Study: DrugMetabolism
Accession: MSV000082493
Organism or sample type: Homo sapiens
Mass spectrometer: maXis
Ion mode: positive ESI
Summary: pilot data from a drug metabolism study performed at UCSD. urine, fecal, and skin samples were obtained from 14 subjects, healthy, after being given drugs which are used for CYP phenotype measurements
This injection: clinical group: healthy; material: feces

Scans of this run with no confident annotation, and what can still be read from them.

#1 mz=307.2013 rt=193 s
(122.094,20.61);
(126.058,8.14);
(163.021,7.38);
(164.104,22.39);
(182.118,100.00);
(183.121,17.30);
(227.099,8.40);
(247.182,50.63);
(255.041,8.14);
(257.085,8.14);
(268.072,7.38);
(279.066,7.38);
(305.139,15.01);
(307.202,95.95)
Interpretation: Ion C17H27N2O3+, likely [M+H]+ of C17H26N2O3; structure open. A better scan would help confirm this.
Annotated peaks: 122.094: C8H12N+; 182.118: C10H16NO2+; 307.202: C17H27N2O3+ precursor

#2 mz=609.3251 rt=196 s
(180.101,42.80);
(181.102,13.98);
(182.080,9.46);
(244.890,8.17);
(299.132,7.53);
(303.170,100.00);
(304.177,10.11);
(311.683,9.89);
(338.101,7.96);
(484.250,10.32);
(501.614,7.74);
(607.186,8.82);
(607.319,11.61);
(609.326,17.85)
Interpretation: Ion C33H45N4O7+, likely [M+H]+ of C33H44N4O7; structure open. Likely class: Tetrapyrroles and derivatives. A better scan would help confirm this.
Candidates for C33H44N4O7 [M+H]+, with the chance of each: 0.22 CCC1=C(C)C(Cc2[nH]c(Cc3[nH]c(CC4NC(=O)C(C)=C4CCO)c(C)c3CCC(=O)O)c(CCC(=O)O)c2C)NC1=O; 0.03 CC=C1C(=O)NC(Cc2[nH]c(Cc3[nH]c(=CC4NC(=O)C(C)C4CC)c(=CO)c3CCC(=O)O)c(CCC(=O)O)c2C)C1C; 0.03 CCC1C(=O)NC(Cc2[nH]c(Cc3[nH]c(C=C4NC(=O)C(C)C4CC)c(C)c3CCC(=O)O)c(CCC(=O)O)c2C)C1=CO; 0.72 not listed
Annotated peaks: 180.101: C10H14NO2+; 182.080: C9H12NO3+; 299.132: C12H19N4O5+; 338.101: C19H16NO5+; 484.250: C31H34NO4+; 609.326: C33H45N4O7+ precursor

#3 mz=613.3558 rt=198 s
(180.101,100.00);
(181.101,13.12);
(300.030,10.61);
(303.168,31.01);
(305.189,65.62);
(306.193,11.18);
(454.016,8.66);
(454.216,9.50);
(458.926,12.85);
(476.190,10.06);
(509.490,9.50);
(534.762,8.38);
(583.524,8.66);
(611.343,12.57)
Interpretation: Tentative composition C33H49N4O7+. A better scan would help confirm this.
Annotated peaks: 180.101: C10H14NO2+; 181.101: C14H13+; 305.189: C22H25O+; 454.216: C26H32NO6+

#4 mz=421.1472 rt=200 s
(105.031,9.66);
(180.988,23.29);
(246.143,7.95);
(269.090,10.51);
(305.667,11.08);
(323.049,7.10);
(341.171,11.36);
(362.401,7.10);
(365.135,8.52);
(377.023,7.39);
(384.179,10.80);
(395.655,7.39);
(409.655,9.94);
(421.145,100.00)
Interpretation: The ion is C19H26NaO9+. This ion alone may not settle the call.

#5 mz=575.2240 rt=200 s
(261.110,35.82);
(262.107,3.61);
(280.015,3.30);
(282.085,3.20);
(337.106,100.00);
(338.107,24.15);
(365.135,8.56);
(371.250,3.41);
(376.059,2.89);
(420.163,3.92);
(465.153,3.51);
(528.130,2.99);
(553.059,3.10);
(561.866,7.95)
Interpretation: Tentative composition C31H36NaO9+.

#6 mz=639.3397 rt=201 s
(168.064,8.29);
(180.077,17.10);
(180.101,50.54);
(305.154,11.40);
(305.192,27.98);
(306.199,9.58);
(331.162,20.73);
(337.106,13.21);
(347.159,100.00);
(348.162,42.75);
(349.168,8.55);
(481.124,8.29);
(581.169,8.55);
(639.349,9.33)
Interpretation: Ion C34H47N4O8+, likely [M+H]+ of C34H46N4O8; structure open. A better scan would help confirm this.
Annotated peaks: 168.064: C8H10NO3+; 180.077: C8H10N3O2+; 180.101: C10H14NO2+; 305.154: C21H21O2+; 306.199: C13H28N3O5+; 347.159: C18H23N2O5+

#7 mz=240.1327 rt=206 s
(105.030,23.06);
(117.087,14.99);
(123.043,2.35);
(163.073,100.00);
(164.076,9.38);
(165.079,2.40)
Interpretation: Formula candidates: C11H18N3O3+, score 0.16.

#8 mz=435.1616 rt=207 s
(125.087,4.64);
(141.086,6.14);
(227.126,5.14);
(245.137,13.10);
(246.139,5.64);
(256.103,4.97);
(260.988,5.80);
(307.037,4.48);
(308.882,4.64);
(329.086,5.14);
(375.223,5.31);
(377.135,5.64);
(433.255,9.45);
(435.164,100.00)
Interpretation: Tentative composition C20H28NaO9+. A better scan would help confirm this.

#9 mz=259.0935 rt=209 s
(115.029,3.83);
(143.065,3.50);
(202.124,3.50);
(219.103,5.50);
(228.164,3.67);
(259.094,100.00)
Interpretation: Tentative composition C13H16NaO4+. A better scan would help confirm this.

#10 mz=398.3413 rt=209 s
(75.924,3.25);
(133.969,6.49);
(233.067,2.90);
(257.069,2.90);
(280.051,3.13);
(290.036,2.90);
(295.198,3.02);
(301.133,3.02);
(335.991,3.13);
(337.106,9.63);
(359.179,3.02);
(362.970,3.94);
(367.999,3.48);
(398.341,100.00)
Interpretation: Unassigned.

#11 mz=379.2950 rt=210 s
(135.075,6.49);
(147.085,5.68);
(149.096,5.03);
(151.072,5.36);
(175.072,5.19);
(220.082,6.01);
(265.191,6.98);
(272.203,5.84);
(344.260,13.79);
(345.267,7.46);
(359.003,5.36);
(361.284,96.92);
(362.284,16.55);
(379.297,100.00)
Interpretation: Ion C22H39N2O3+, likely [M+H]+ of C22H38N2O3; structure open. A better scan would help confirm this.
Annotated peaks: 135.075: C4H11N2O3+; 149.096: C10H13O+; 344.260: C22H34NO2+ (H2O + NH3 lost); 361.284: C22H37N2O2+ (H2O lost); 379.297: C22H39N2O3+ precursor

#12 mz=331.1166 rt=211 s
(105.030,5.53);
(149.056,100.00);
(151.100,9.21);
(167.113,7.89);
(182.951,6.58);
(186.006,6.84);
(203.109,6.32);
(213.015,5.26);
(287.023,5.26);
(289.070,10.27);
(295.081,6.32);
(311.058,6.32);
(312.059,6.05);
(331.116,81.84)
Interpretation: The ion is C18H19O6+. A better scan would help confirm this.

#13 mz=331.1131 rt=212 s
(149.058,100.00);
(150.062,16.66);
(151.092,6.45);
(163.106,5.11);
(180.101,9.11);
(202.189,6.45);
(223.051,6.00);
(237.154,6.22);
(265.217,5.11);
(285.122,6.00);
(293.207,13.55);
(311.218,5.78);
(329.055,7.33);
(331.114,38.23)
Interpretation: Tentative composition C16H20NaO6+. A better scan would help confirm this.

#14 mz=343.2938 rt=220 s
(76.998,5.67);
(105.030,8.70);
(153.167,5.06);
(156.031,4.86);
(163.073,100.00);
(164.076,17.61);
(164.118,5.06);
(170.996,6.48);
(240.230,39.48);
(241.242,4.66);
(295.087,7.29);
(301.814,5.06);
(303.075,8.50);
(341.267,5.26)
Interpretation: The ion is C19H39N2O3+. A better scan would help confirm this. Some main peaks are unassigned, so the spectrum may be mixed.

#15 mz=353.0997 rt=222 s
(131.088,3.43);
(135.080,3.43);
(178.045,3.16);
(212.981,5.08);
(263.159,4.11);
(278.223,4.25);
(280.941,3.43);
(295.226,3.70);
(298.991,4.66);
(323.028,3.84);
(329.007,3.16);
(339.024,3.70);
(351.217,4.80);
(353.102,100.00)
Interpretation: The ion is C18H18NaO6+. This ion alone may not settle the call.

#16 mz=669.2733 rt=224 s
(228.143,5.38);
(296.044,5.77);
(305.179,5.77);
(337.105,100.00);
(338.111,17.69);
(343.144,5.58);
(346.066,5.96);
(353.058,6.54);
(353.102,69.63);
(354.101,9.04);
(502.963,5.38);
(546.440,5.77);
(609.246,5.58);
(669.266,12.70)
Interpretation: Not annotated.

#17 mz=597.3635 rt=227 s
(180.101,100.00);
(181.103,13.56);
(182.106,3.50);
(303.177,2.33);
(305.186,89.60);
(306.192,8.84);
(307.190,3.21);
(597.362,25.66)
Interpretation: [M+H]+ of C33H48N4O6, probably Stercobilinogen, CCC1C(=O)NC(Cc2[nH]c(Cc3[nH]c(CC4NC(=O)C(C)C4CC)c(C)c3CCC(=O)O)c(CCC(=O)O)c2C)C1C.
Candidates for C33H48N4O6 [M+H]+, with the chance of each: 0.71 Stercobilinogen, CCC1C(=O)NC(Cc2[nH]c(Cc3[nH]c(CC4NC(=O)C(C)C4CC)c(C)c3CCC(=O)O)c(CCC(=O)O)c2C)C1C; 0.29 not listed
Annotated peaks: 180.101: C10H14NO2+; 597.362: C33H49N4O6+ precursor

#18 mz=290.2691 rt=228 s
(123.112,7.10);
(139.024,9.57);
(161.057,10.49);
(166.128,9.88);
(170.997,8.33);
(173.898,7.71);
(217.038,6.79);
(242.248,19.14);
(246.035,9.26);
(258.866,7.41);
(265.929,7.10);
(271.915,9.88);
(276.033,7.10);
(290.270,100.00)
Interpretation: Tentative composition C16H36NO3+. A better scan would help confirm this.

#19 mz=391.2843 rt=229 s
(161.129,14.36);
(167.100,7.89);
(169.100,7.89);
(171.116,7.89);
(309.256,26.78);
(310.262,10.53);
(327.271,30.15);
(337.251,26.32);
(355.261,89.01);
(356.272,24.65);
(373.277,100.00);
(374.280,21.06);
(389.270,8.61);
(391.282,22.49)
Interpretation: Ion C24H39O4+, likely [M+H]+ of C24H38O4; structure open.
Annotated peaks: 169.100: C13H13+; 171.116: C13H15+; 309.256: C23H33+ (CH6O4 lost); 337.251: C24H33O+ (3 H2O lost); 355.261: C24H35O2+ (2 H2O lost); 391.282: C24H39O4+ precursor

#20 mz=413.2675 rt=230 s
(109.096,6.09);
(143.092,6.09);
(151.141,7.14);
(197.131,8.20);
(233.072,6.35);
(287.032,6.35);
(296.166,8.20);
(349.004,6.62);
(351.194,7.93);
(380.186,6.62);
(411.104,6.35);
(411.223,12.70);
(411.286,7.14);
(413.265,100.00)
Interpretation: Tentative composition C24H38NaO4+. A better scan would help confirm this.

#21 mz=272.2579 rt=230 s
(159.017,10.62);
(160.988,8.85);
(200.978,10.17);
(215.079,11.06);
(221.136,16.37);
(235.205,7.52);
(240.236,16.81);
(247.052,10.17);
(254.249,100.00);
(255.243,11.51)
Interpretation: Formula candidates: C16H34NO2+, score 0.50. The first would be C16H33NO2 as [M+H]+.

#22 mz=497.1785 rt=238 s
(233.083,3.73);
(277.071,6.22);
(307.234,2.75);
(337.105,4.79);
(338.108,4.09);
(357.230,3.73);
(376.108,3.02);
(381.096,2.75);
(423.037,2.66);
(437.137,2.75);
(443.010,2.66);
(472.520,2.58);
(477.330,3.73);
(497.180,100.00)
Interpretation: The ion is C25H30NaO9+. A better scan would help confirm this.

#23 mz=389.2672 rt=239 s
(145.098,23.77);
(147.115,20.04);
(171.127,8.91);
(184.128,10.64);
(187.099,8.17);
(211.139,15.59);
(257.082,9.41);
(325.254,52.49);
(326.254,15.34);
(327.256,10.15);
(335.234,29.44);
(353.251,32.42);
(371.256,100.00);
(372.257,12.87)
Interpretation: Ion C24H37O4+, likely [M+H]+ of C24H36O4; structure open.
Candidates for C24H36O4 [M+H]+, with the chance of each: 0.25 3,12-Diketocholanic acid, CC(CCC(=O)O)C1CCC2C3CCC4CC(=O)CCC4(C)C3CC(=O)C12C; 0.04 3alpha-Hydroxy-15-oxo-5beta-chol-8-en-24-oic Acid, CC(CCC(=O)O)C1CC(=O)C2C3=C(CCC21C)C1(C)CCC(O)CC1CC3; 0.04 9(11),(5beta)-Cholenic acid-3alpha-ol-12-one, CC(CCC(=O)O)C1CCC2C3CCC4CC(O)CCC4(C)C3=CC(=O)C12C; 0.67 not listed
Annotated peaks: 147.115: C11H15+; 325.254: C23H33O+ (CH2O2 + H2O lost); 335.234: C24H31O+ (3 H2O lost); 371.256: C24H35O3+ (H2O lost)

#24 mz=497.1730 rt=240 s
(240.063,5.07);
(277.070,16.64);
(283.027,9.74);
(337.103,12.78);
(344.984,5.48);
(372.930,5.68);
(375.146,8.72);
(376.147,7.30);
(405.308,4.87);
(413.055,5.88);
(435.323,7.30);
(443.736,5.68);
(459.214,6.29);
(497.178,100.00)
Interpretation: Tentative composition C25H30NaO9+. A better scan would help confirm this.

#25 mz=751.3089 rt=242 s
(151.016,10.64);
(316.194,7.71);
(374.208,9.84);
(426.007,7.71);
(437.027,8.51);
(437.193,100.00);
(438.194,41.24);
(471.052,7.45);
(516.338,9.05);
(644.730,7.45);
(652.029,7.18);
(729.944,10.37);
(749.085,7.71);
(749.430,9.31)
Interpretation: Formula candidates: C40H51N2O8S2+, score 0.13.

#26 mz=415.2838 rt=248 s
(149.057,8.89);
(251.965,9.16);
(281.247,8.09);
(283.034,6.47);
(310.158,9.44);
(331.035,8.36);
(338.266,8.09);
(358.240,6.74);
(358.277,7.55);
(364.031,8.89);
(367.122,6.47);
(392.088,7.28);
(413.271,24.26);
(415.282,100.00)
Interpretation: The ion is C24H40NaO4+. A better scan would help confirm this.

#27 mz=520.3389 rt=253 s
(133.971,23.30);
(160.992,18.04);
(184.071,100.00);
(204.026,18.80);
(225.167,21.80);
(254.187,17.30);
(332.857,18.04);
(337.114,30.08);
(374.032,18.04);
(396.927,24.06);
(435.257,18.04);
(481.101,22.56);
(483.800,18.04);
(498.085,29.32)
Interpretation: Tentative composition C26H51NO7P+. Some main peaks are unassigned, so the spectrum may be mixed.

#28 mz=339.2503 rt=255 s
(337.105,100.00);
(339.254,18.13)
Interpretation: Tentative composition C18H36NaO4+. Some main peaks are unassigned, so the spectrum may be mixed.

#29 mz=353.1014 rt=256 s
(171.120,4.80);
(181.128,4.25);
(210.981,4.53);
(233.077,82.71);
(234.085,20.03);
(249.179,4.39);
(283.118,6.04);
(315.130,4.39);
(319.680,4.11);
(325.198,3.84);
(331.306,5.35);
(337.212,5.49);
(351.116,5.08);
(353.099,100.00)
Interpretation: Ion C18H18NaO6+, likely [M+Na]+ of C18H18O6; structure open. A better scan would help confirm this.
Candidates for C18H18O6 [M+Na]+, with the chance of each: 0.14 4-(2-hydroxybenzoyl)oxybutyl 2-hydroxybenzoate, O=C(OCCCCOC(=O)c1ccccc1O)c1ccccc1O (in silico); 0.05 3-(2-hydroxybenzoyl)oxybutyl 2-hydroxybenzoate, CC(CCOC(=O)c1ccccc1O)OC(=O)c1ccccc1O; 0.81 not listed
